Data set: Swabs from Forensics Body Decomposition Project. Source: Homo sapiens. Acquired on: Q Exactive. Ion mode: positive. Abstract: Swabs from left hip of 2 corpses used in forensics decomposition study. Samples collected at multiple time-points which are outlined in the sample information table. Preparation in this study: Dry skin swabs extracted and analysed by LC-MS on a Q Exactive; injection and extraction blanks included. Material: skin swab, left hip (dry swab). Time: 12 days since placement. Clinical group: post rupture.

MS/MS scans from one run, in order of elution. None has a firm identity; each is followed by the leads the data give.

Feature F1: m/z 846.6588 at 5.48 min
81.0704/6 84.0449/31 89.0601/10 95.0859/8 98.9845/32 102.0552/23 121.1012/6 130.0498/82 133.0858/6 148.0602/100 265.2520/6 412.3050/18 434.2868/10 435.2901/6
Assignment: By mass alone: 130.0498 C5H8NO3+, 102.0552 C4H8NO2+, 95.0859 C7H11+, 89.0601 C4H9O2+, 84.0449 C4H6NO+, 81.0704 C6H9+. Possible markers: 84.0449 (glutamate or glutamine fragment).

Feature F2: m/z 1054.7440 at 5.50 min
85.1017/14[C6H13+] 87.0445/25[C4H7O2+] 89.0602/100[C4H9O2+] 90.0634/4 117.0911/13[C6H13O2+] 131.0703/6[C6H11O3+] 133.0859/55 177.1120/18[C8H17O4+]
Assignment: Tentative composition C51H108NO20+.
Candidates for C51H104O20 [M+NH4]+, with the chance of each: CCCCCCCCCCCCCOCCOCCOCCOCCOCCOCCOCCOCCOCCOCCOCCOCCOCCOCCOCCOCCOCCOCCOCCO: 24%; CC(C)CCCCCCCCCCOCCOCCOCCOCCOCCOCCOCCOCCOCCOCCOCCOCCOCCOCCOCCOCCOCCOCCOCCO: 5%; none of these: 71%

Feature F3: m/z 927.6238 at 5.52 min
81.0704/3[C6H9+] 87.0445/6[C4H7O2+] 89.0602/16[C4H9O2+] 91.0546/3[C7H7+] 93.0703/3[C7H9+] 95.0859/3[C7H11+] 105.0702/3[C8H9+] 117.0701/2[C9H9+] 119.0857/2[C9H11+] 121.1012/2 131.0855/2[C10H11+] 133.0859/9 177.1121/3[C8H17O4+] 927.6222/100[C45H92NaO17+ (precursor)]
Assignment: C45H92NaO17+; most likely C45H92O17 as [M+Na]+. No structure assigned. Class: Organooxygen compounds. This ion alone may not settle the call.

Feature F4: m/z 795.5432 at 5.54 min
85.1017/1[C6H13+] 87.0445/2[C4H7O2+] 89.0602/5[C4H9O2+] 133.0859/3 177.1120/1[C8H17O4+] 716.5500/1 795.5435/100[C39H80NaO14+ (precursor)]
Assignment: C39H80NaO14+; most likely C39H80O14 as [M+Na]+. No structure assigned. This ion alone may not settle the call.

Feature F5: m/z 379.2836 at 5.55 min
81.0704/36[C6H9+] 91.0547/29[C7H7+] 95.0859/35[C7H11+] 105.0702/35[C8H9+] 119.0857/45[C9H11+] 121.1013/40 131.0855/30[C10H11+] 133.1012/45 171.1166/30[C13H15+] 185.1324/29[C14H17+ (loss of C9H22O4)] 203.1793/51[C15H23+ (loss of C8H16O4)] 269.2260/69[C20H29+ (loss of C3H10O4)] 287.2365/100[C20H31O+ (loss of C3H8O3)] 379.2838/45[C23H39O4+ (precursor)]
Assignment: C23H39O4+; most likely C23H38O4 as [M+H]+. No structure assigned. Class: Glycerolipids.

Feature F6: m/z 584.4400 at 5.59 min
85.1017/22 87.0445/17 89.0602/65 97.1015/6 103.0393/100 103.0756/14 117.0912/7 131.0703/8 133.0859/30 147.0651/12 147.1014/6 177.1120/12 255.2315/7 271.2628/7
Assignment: By mass alone: 117.0912 C6H13O2+, 103.0756 C5H11O2+, 103.0393 C4H7O3+, 97.1015 C7H13+, 89.0602 C4H9O2+, 87.0445 C4H7O2+, 85.1017 C6H13+. Possible markers: 89.0602 (polyethylene glycol unit).

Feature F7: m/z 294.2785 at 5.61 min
81.0704/45[C6H9+] 83.0861/46[C6H11+] 93.0703/17[C7H9+] 95.0859/48[C7H11+ (loss of C12H25NO)] 97.1016/35[C7H13+ (loss of C12H23NO)] 100.0761/19[C5H10NO+ (loss of C14H26)] 107.0858/18[C8H11+ (loss of C11H25NO)] 109.1014/35[C8H13+ (loss of C11H23NO)] 114.0916/25[C6H12NO+ (loss of C13H24)] 121.1012/18 128.1070/25[C7H14NO+ (loss of C12H22)] 142.1226/21[C8H16NO+ (loss of C11H20)] 277.2158/27 294.2787/100[C19H36NO+ (precursor)]
Assignment: A weak lead: FA 18:2 amide of methylamine, C19H35NO, [M+H]+.

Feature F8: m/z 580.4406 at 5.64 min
89.0601/10[C4H9O2+] 133.0859/6 269.2470/5[C17H33O2+] 281.2471/100[C18H33O2+] 282.2504/22 319.1358/4
Assignment: C30H62NO9+; most likely C30H58O9 as [M+NH4]+. No structure assigned.
Candidates for C30H58O9 [M+NH4]+, with the chance of each: CCCCCCC=CCCCCCCCC(=O)OCCOCCOCCOCCOCCOCCOCCO (in silico): 20%; none of these: 80%

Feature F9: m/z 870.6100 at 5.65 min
81.0704/23[C6H9+] 87.0445/17[C4H7O2+] 89.0601/64[C4H9O2+] 95.0859/21[C7H11+] 98.9845/97 99.0807/7[C6H11O+] 109.1014/11[C8H13+] 115.0755/9[C6H11O2+] 117.0911/8[C6H13O2+] 133.0858/43 157.1221/18[C9H17O2+] 177.1120/13[C8H17O4+] 307.2626/100 308.2659/22
Assignment: Tentative composition C42H89NNaO15+. This ion alone may not settle the call.

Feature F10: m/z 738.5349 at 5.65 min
81.0704/16[C6H9+] 89.0601/32[C4H9O2+] 95.0859/17[C7H11+] 109.1014/8[C8H13+] 133.0859/21 177.1120/5[C8H17O4+] 307.2627/100[C20H35O2+] 308.2660/24
Assignment: [M+NH4]+ of C38H72O12; a weak lead is CCCCCC=CCC=CCCCCCCCC(=O)OCCOCCOCCOCCOCCOCCOCCOCCOCCOCCO or something close to it.
Candidates for C38H72O12 [M+NH4]+, with the chance of each: CCCCCC=CCC=CCCCCCCCC(=O)OCCOCCOCCOCCOCCOCCOCCOCCOCCOCCO: 66%; none of these: 34%

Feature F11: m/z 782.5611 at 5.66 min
81.0704/16[C6H9+] 87.0445/6[C4H7O2+] 89.0602/41[C4H9O2+] 95.0859/17[C7H11+] 109.1014/9[C8H13+] 133.0859/25 177.1120/7[C8H17O4+] 307.2627/100 308.2660/24
Assignment: Tentative composition C38H81NNaO13+. This ion alone may not settle the call.

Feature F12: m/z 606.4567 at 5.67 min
81.0704/13[C6H9+] 89.0602/14 95.0859/14[C7H11+] 109.1014/7[C8H13+] 133.0859/9 307.2627/100[C20H35O2+] 308.2660/26
Assignment: C32H64NO9+; most likely C32H60O9 as [M+NH4]+. No structure assigned. Class: Fatty Acyls.
Candidates for C32H60O9 [M+NH4]+, with the chance of each: CCCCCC=CCC=CCCCCCCCC(=O)OCCOCCOCCOCCOCCOCCOCCO (in silico): 18%; none of these: 82%

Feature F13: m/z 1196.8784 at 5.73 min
87.0446/6[C4H7O2+] 99.0808/9[C6H11O+] 101.0600/4[C5H9O2+] 101.0964/5[C6H13O+] 115.0756/20[C6H11O2+] 117.0912/100[C6H13O2+] 118.0945/5 175.1327/39[C9H19O3+] 233.1745/14[C12H25O4+] 447.3462/7[C28H47O4+]
Assignment: Tentatively CC(O)COC(C)COC(C)COC(C)COC(C)COC(C)COC(C)COC(C)COC(C)COC(C)COC(C)COC(C)COC(C)COC(C)COC(C)COC(C)COC(C)COC(C)COC(C)COC(C)CO (C60H122O21, [M+NH4]+).
Candidates for C60H122O21 [M+NH4]+, with the chance of each: CC(O)COC(C)COC(C)COC(C)COC(C)COC(C)COC(C)COC(C)COC(C)COC(C)COC(C)COC(C)COC(C)COC(C)COC(C)COC(C)COC(C)COC(C)COC(C)COC(C)CO: 65%; none of these: 35%

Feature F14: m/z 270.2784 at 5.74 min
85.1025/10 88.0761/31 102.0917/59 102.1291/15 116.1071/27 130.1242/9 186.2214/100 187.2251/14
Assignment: Ranked ion formulas (unconfirmed): C17H36NO+, score 0.85. If right, neutral C17H35NO, [M+H]+. Under C17H36NO+: main product ions: 186.2214 C12H28N+, 116.1071 C6H14NO+, 102.0917 C5H12NO+, 88.0761 C4H10NO+.

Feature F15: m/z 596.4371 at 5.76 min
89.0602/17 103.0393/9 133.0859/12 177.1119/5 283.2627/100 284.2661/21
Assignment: Ranked ion formulas (unconfirmed): C30H62NO10+, score 0.36. By mass alone: 103.0393 C4H7O3+, 89.0602 C4H9O2+. Possible markers: 89.0602 (polyethylene glycol unit).

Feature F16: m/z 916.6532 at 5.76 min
87.0445/5[C4H7O2+] 89.0602/29[C4H9O2+] 133.0859/18 177.1120/5[C8H17O4+] 309.2783/100[C20H37O2+] 310.2816/21
Assignment: Likely CCCCCCCCC=CCCCCCCCC(=O)OCCOCCOCCOCCOCCOCCOCCOCCOCCOCCOCCOCCOCCOCCO or a close isomer (C46H90O16, [M+NH4]+).
Candidates for C46H90O16 [M+NH4]+, with the chance of each: CCCCCCCCC=CCCCCCCCC(=O)OCCOCCOCCOCCOCCOCCOCCOCCOCCOCCOCCOCCOCCOCCO: 74%; none of these: 26%

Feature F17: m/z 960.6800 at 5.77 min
87.0446/8[C4H7O2+] 89.0602/32[C4H9O2+] 95.0859/4[C7H11+] 133.0859/23 177.1119/5[C8H17O4+] 298.3104/6[C19H40NO+] 309.2783/100[C20H37O2+] 310.2817/22
Assignment: Tentative composition C48H98NO17+. This ion alone may not settle the call.

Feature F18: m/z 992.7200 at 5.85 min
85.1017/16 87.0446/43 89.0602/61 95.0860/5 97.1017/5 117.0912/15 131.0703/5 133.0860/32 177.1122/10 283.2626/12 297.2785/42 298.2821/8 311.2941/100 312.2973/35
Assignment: By mass alone: 117.0912 C6H13O2+, 97.1017 C7H13+, 89.0602 C4H9O2+, 87.0446 C4H7O2+, 85.1017 C6H13+. Possible markers: 89.0602 (polyethylene glycol unit).

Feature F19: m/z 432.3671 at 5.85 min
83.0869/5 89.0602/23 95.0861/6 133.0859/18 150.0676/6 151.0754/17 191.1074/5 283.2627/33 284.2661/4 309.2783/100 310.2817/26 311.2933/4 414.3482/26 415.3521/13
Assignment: Ranked ion formulas (unconfirmed): C24H50NO5+, score 0.46. By mass alone: 95.0861 C7H11+, 89.0602 C4H9O2+. Possible markers: 89.0602 (polyethylene glycol unit).

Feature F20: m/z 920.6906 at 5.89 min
83.0861/5[C6H11+] 85.1017/17[C6H13+] 87.0446/22[C4H7O2+] 89.0602/100[C4H9O2+] 97.1016/8[C7H13+] 117.0912/13[C6H13O2+] 131.0704/6[C6H11O3+] 133.0860/58 177.1121/20[C8H17O4+] 283.2627/8[C18H35O2+] 307.2630/5[C20H35O2+] 311.2941/26[C20H39O2+] 312.2973/14 313.3056/5
Assignment: [M+NH4]+ of C46H94O16; a weak lead is CCCCCCCCCCCCCCCCOCCOCCOCCOCCOCCOCCOCCOCCOCCOCCOCCOCCOCCOCCOCCO or something close to it. Class: Organooxygen compounds.
Candidates for C46H94O16 [M+NH4]+, with the chance of each: CCCCCCCCCCCCCCCCOCCOCCOCCOCCOCCOCCOCCOCCOCCOCCOCCOCCOCCOCCOCCO: 37%; none of these: 63%

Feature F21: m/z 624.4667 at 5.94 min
89.0602/4[C4H9O2+] 103.0393/10[C4H7O3+] 283.2627/11[C18H35O2+] 311.2940/100[C20H39O2+] 312.2973/25
Assignment: [M+NH4]+ of C32H62O10; a weak lead is CCCCCCCCCCCCCCCCCC(=O)OCCOCCOCCOCCOCCOCCOCC(=O)O or something close to it.
Candidates for C32H62O10 [M+NH4]+, with the chance of each: polysorbate 60, CCCCCCCCCCCCCCCCCC(=O)OCCOCC(OCCO)C1OCC(OCCO)C1OCCO: 30%; CCCCCCCCCCCCCCCCCC(=O)OCCOCCOCCOCCOCCOCCOCC(=O)O: 30%; none of these: 40%

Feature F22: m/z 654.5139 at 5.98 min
89.0601/10 133.0858/6 311.2939/100[C20H39O2+] 312.2972/25
Assignment: Likely CCCCCCCCCCCCCCCCCC(=O)OCCOCCOCCOCCOCCOCCOCCOCCO or a close isomer (C34H68O10, [M+NH4]+). Class: Fatty Acyls.
Candidates for C34H68O10 [M+NH4]+, with the chance of each: CCCCCCCCCCCCCCCCCC(=O)OCCOCCOCCOCCOCCOCCOCCOCCO: 74%; none of these: 26%

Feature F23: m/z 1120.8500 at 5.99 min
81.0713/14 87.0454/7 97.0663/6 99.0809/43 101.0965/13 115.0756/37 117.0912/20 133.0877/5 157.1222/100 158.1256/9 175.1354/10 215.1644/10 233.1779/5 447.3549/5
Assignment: By mass alone: 117.0912 C6H13O2+, 115.0756 C6H11O2+, 101.0965 C6H13O+, 99.0809 C6H11O+.

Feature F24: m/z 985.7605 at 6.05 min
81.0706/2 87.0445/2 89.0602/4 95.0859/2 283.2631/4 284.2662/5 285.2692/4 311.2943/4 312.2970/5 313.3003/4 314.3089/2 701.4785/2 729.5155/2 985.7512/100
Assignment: By mass alone: 95.0859 C7H11+, 89.0602 C4H9O2+, 87.0445 C4H7O2+, 81.0706 C6H9+. Possible markers: 89.0602 (polyethylene glycol unit).

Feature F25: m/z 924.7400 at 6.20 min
89.0601/4 227.2003/11[C14H27O2+] 255.2315/100[C16H31O2+] 256.2349/17 283.2628/98[C18H35O2+] 284.2661/18 311.2941/11[C20H39O2+]
Assignment: Tentative composition C50H102NO13+.
Candidates for C50H98O13 [M+NH4]+, with the chance of each: CCCCCCCCCCCCCCCC(=O)OCCOCCOCCOCCOCCOCCOCCOCCOCCOCCOC(=O)CCCCCCCCCCCCC (in silico): 19%; none of these: 81%

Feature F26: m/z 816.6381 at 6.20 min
85.1017/12[C6H13+] 87.0445/14[C4H7O2+] 89.0602/85[C4H9O2+] 90.0644/7 97.1015/6[C7H13+] 115.0756/6[C6H11O2+] 117.0913/14[C6H13O2+] 133.0859/45 134.0894/7 177.1119/16[C8H17O4+] 311.2938/9[C20H39O2+] 339.3254/91[C22H43O2+] 340.3287/100 341.3321/25
Assignment: C42H90NO13+; most likely C42H86O13 as [M+NH4]+. No structure assigned.
Candidates for C42H86O13 [M+NH4]+, with the chance of each: CCCCCCCCCCCCCCCCCCOCCOCCOCCOCCOCCOCCOCCOCCOCCOCCOCCOCCO: 19%; none of these: 81%

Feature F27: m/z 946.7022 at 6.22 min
87.0445/4[C4H7O2+] 89.0602/23[C4H9O2+] 133.0859/16 177.1120/5[C8H17O4+] 311.2939/13[C20H39O2+] 339.3254/100[C22H43O2+] 340.3286/25
Assignment: C48H100NO16+; most likely C24H48O8 as [2M+NH4]+. No structure assigned. This ion alone may not settle the call.

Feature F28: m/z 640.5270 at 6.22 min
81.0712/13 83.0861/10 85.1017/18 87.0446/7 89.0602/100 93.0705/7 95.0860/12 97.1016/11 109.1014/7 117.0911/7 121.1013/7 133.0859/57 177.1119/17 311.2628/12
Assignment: By mass alone: 109.1014 C8H13+, 97.1016 C7H13+, 95.0860 C7H11+, 93.0705 C7H9+, 89.0602 C4H9O2+, 87.0446 C4H7O2+, 85.1017 C6H13+, 83.0861 C6H11+. Possible markers: 89.0602 (polyethylene glycol unit).

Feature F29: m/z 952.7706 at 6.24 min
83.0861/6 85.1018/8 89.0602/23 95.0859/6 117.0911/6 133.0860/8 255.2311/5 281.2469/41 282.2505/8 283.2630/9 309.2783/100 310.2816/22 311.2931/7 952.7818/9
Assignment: By mass alone: 95.0859 C7H11+, 89.0602 C4H9O2+, 85.1018 C6H13+, 83.0861 C6H11+. Possible markers: 89.0602 (polyethylene glycol unit).
